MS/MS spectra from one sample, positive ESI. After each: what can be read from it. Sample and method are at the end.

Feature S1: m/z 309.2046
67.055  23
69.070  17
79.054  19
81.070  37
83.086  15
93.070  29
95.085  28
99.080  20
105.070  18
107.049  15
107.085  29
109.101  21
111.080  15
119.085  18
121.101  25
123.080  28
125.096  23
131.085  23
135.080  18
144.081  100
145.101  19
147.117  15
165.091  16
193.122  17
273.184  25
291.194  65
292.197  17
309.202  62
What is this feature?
Neutral losses: H2O to 291.194, 2 H2O to 273.184. Fragments with one fitting formula: 144.081 C10H10N+, 93.070 C7H9+, 81.070 C6H9+. Eluted at 3.6 min.

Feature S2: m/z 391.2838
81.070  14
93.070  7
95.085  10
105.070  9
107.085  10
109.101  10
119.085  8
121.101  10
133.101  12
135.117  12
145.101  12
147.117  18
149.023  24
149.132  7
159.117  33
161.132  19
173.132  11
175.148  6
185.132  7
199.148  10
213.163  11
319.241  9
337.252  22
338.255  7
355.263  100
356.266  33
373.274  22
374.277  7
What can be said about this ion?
Main product ions: 355.263 C24H35O2+, 337.252 C24H33O+, 159.117 C12H15+, 149.023 C8H5O3+. Likely cholic acid, CC(CCC(=O)O)C1CCC2C3C(O)CC4CC(O)CCC4(C)C3CC(O)C12C or a close isomer (C24H40O5, [M+H-H2O]+). Likely class: Steroids and steroid derivatives. Confidence 0.74. Eluted at 3.9 min.
Possible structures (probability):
  0.35 cholic acid, CC(CCC(=O)O)C1CCC2C3C(O)CC4CC(O)CCC4(C)C3CC(O)C12C as [M+H-H2O]+
  0.04 CC(CCC(=O)O)C1CCC2C3CCC4CC(O)CCC4(C)C34OC4CC12C as [M+H]+
  0.04 3beta-Hydroxy-11-oxo-5beta-cholan-24-oic Acid, CC(CCC(=O)O)C1CCC2C3CCC4CC(O)CCC4(C)C3C(=O)CC12C as [M+H]+
  0.04 CC(CCC(=O)O)C1CCC2C3C(O)CC4CC(O)CCC4(C)C3C(O)CC12C as [M+H-H2O]+
  0.04 3alpha,12alpha,15alpha-Trihydroxy-5beta-cholan-24-oic Acid, CC(CCC(=O)O)C1CC(O)C2C3CCC4CC(O)CCC4(C)C3CC(O)C12C as [M+H-H2O]+
  0.49 other

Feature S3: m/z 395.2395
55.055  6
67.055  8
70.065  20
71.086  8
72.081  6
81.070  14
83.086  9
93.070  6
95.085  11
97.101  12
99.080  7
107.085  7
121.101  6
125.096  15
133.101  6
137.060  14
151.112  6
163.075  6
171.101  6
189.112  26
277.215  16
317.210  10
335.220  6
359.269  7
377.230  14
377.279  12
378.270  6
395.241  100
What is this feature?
Neutral losses: H2O to 377.230, C2H4O2 to 335.220. Fragments with one fitting formula: 97.101 C7H13+, 81.070 C6H9+, 70.065 C4H8N+. Possible markers: 70.065 (proline immonium). Eluted at 3.8 min.

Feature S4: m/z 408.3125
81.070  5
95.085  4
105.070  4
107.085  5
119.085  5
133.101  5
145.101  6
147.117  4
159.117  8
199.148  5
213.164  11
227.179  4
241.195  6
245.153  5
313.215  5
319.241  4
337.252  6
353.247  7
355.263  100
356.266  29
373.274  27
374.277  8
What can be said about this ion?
Assigned ions: 373.274 C24H37O3+, 355.263 C24H35O2+, 213.164 C16H21+. [M+NH4]+ of C24H38O4; a weak lead is 7alpha-hydroxy-3-oxo-5beta-cholan-24-oate, CC(CCC(=O)O)C1CCC2C3C(O)CC4CC(=O)CCC4(C)C3CCC12C or something close to it. Likely class: Steroids and steroid derivatives. Confidence 0.68. Eluted at 4.1 min.
Possible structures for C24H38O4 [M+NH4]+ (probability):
  0.30 Apocholic acid, CC(CCC(=O)O)C1CCC2=C3CCC4CC(O)CCC4(C)C3CC(O)C21C
  0.12 7alpha-hydroxy-3-oxo-5beta-cholan-24-oate, CC(CCC(=O)O)C1CCC2C3C(O)CC4CC(=O)CCC4(C)C3CCC12C
  0.58 other

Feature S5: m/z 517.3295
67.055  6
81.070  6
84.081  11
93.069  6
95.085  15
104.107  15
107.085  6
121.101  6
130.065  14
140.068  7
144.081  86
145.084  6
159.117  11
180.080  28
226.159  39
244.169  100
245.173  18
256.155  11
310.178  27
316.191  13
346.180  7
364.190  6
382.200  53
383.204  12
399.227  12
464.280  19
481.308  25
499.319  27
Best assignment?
Neutral losses: H2O to 499.319, 2 H2O to 481.308. Fragments with one fitting formula: 144.081 C10H10N+, 104.107 C5H14NO+, 95.085 C7H11+. Eluted at 3.6 min.

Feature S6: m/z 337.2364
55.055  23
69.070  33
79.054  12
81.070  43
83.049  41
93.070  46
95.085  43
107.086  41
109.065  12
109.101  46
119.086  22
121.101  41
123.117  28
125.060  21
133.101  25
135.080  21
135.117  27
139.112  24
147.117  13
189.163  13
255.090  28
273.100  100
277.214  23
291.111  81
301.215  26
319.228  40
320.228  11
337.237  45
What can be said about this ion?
Assigned ions: 109.101 C8H13+, 95.085 C7H11+, 93.070 C7H9+, 81.070 C6H9+. Ion C20H33O4+, likely [M+H]+ of C20H32O4; structure open. Confidence 0.73. Eluted at 3.5 min.

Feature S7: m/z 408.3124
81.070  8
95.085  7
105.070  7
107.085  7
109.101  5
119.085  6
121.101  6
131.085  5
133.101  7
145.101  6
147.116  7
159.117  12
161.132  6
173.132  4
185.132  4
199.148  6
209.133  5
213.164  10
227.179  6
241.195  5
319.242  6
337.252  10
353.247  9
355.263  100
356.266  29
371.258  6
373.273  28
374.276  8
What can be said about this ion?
[M+NH4]+ of C24H38O4; a weak lead is 7alpha-hydroxy-3-oxo-5beta-cholan-24-oate, CC(CCC(=O)O)C1CCC2C3C(O)CC4CC(=O)CCC4(C)C3CCC12C or something close to it. Likely class: Steroids and steroid derivatives. Confidence 0.68. Eluted at 3.9 min.
Possible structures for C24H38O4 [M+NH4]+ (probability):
  0.30 Apocholic acid, CC(CCC(=O)O)C1CCC2=C3CCC4CC(O)CCC4(C)C3CC(O)C21C
  0.12 7alpha-hydroxy-3-oxo-5beta-cholan-24-oate, CC(CCC(=O)O)C1CCC2C3C(O)CC4CC(=O)CCC4(C)C3CCC12C
  0.58 other

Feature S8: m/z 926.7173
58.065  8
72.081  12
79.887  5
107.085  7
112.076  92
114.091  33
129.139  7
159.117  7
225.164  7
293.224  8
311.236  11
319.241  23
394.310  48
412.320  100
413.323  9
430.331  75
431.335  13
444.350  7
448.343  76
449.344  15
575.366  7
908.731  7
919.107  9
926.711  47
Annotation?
Main product ions: 448.343 C27H46NO4+, 430.331 C27H44NO3+, 412.320 C27H42NO2+, 394.310 C27H40NO+, 114.091 C6H12NO+, 112.076 C6H10NO+. Ion formula probably C55H96N3O8+. Confidence 0.56. Eluted at 4.5 min.
Possible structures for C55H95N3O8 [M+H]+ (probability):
  0.45 CC(CCC(=O)NCCCCNCCCNC(=O)CCC(C)C1CCC2C3C(O)CC4CC(O)CCC4(C)C3CC(O)C12C)C1CCC2C3C(O)CC4CC(O)CCC4(C)C3CC(O)C12C
  0.55 other

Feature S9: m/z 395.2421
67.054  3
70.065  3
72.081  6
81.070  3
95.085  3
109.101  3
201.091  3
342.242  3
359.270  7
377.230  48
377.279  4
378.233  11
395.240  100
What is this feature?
Ion formula probably C20H36NaO6+. A better scan would help confirm this. Confidence 0.69. Eluted at 3.5 min.

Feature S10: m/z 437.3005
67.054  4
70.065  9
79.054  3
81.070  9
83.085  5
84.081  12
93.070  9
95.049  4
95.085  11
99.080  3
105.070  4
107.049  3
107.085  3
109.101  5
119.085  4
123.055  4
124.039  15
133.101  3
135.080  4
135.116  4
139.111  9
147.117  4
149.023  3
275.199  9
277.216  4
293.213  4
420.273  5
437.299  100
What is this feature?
Ion formula probably C24H41N2O5+. A better scan would help confirm this. Confidence 0.83. Eluted at 3.2 min.

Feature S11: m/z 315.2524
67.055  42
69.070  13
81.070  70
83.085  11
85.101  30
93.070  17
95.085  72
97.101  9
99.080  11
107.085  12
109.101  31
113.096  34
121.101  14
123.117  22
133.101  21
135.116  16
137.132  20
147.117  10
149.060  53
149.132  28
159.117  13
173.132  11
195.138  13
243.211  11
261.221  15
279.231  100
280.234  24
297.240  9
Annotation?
Assigned ions: 279.231 C18H31O2+, 95.085 C7H11+, 81.070 C6H9+. Ion C18H35O4+, likely [M+H]+ of C18H34O4; structure open. Likely class: Fatty Acyls. Confidence 0.91. Eluted at 3.9 min.

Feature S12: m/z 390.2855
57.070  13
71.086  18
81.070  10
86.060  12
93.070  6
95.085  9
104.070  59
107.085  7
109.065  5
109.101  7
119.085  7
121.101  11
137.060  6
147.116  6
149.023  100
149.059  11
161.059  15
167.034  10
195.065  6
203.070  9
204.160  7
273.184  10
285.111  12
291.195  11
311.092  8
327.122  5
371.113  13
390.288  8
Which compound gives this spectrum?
Fragments with one fitting formula: 104.070 C4H10NO2+, 71.086 C5H11+, 57.070 C4H9+. Eluted at 3.2 min.

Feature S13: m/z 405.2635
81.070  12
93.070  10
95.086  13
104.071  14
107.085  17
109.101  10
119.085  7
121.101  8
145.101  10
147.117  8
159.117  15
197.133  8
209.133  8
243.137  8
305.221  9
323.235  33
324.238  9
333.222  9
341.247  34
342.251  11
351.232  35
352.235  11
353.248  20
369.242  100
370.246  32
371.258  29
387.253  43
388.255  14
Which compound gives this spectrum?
Main product ions: 387.253 C24H35O4+, 369.242 C24H33O3+, 351.232 C24H31O2+. Ion C24H37O5+, likely [M+H]+ of C24H36O5; structure open. Likely class: Steroids and steroid derivatives. Confidence 0.93. Eluted at 3.6 min.
Possible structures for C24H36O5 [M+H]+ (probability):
  0.19 7beta-hydroxy-3,12-dioxo-5beta-cholan-24-oate, CC(CCC(=O)O)C1CCC2C3C(O)CC4CC(=O)CCC4(C)C3CC(=O)C12C
  0.05 3alpha-Hydroxy-1,7-dioxo-5beta-cholan-24-oic Acid, CC(CCC(=O)O)C1CCC2C3C(=O)CC4CC(O)CC(=O)C4(C)C3CCC12C
  0.05 6,7-diketolithocholic acid, CC(CCC(=O)O)C1CCC2C3C(=O)C(=O)C4CC(O)CCC4(C)C3CCC12C
  0.03 2beta,3beta-Dihydroxy-6-oxo-5alpha-chol-7-en-24-oic acid, CC(CCC(=O)O)C1CCC2C3=CC(=O)C4CC(O)C(O)CC4(C)C3CCC21C
  0.68 other

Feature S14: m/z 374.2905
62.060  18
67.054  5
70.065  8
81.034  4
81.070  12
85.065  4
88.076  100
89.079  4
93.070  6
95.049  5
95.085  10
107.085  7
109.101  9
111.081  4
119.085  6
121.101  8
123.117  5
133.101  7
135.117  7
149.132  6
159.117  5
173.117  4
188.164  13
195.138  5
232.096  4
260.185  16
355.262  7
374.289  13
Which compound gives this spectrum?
Tentative formulas, best first: C20H40NO5+ (score 0.75, explains 96%). If C20H40NO5+: fragment formulas: 260.185 C13H26NO4+, 188.164 C10H22NO2+, 109.101 C8H13+, 107.085 C8H11+, 95.085 C7H11+, 81.070 C6H9+. Eluted at 3.4 min.

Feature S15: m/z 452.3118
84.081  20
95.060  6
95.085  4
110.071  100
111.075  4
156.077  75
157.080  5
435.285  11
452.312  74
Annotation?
Ion formula probably C24H42N3O5+. A better scan would help confirm this. Confidence 0.75. Eluted at 3.2 min.

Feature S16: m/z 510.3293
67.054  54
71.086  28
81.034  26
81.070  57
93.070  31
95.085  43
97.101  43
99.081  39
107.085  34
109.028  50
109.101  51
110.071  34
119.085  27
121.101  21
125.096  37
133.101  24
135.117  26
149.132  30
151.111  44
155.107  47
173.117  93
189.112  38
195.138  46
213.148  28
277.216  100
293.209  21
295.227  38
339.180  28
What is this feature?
Peaks explained: 277.216 C18H29O2+, 173.117 C9H17O3+, 81.070 C6H9+, 67.054 C5H7+. Ion C24H48NO10+, likely [M+NH4]+ of C24H44O10; structure open. Confidence 0.87. Eluted at 3.4 min.

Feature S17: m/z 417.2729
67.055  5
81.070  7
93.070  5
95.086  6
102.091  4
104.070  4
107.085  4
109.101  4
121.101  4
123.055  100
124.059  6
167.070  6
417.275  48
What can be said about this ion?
Ion formula probably C22H38N2NaO4+. Another ion of the same compound would help confirm this. Confidence 0.55. Eluted at 3.6 min.

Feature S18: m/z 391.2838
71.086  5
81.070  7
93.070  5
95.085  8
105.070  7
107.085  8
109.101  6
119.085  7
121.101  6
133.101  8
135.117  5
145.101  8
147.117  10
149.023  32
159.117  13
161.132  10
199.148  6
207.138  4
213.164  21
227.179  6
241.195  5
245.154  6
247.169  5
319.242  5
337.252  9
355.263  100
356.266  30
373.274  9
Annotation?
Likely cholic acid, CC(CCC(=O)O)C1CCC2C3C(O)CC4CC(O)CCC4(C)C3CC(O)C12C or a close isomer (C24H40O5, [M+H-H2O]+). Likely class: Steroids and steroid derivatives. Confidence 0.75. Eluted at 4.3 min.
Possible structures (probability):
  0.35 cholic acid, CC(CCC(=O)O)C1CCC2C3C(O)CC4CC(O)CCC4(C)C3CC(O)C12C as [M+H-H2O]+
  0.04 CC(CCC(=O)O)C1CCC2C3CCC4CC(O)CCC4(C)C34OC4CC12C as [M+H]+
  0.04 3beta-Hydroxy-11-oxo-5beta-cholan-24-oic Acid, CC(CCC(=O)O)C1CCC2C3CCC4CC(O)CCC4(C)C3C(=O)CC12C as [M+H]+
  0.04 CC(CCC(=O)O)C1CCC2C3C(O)CC4CC(O)CCC4(C)C3C(O)CC12C as [M+H-H2O]+
  0.04 3alpha,12alpha,15alpha-Trihydroxy-5beta-cholan-24-oic Acid, CC(CCC(=O)O)C1CC(O)C2C3CCC4CC(O)CCC4(C)C3CC(O)C12C as [M+H-H2O]+
  0.49 other

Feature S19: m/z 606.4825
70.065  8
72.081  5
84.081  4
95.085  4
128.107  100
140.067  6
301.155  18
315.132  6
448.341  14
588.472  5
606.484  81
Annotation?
Peaks explained: 448.341 C27H46NO4+, 301.155 C17H21N2O3+, 128.107 C7H14NO+. Ion formula probably C35H64N3O5+. Confidence 0.64. Eluted at 3.4 min.
Possible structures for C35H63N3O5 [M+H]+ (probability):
  0.10 CCCCCCCCC=CCCCCCCCCN1CN(CCCN2CCOCC2)CC(C(=O)OCC)=C1C(=O)OCC
  0.04 CCCCCCCCC=CCCCCCCCCN1CC(C(=O)OCC)=C(C(=O)OCC)N(CCCN2CCOCC2)C1
  0.86 other

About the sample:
Source: Mus musculus
Mass spectrometer: Q Exactive
Preparation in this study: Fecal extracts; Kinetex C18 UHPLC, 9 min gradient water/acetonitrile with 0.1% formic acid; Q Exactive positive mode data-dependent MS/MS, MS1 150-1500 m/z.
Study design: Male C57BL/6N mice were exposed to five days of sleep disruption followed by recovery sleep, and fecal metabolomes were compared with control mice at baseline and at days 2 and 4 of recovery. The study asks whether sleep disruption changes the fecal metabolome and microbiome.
Strain: C57BL/6N
Material: feces
Method: C18 UHPLC, Q Exactive, positive mode
Dataset: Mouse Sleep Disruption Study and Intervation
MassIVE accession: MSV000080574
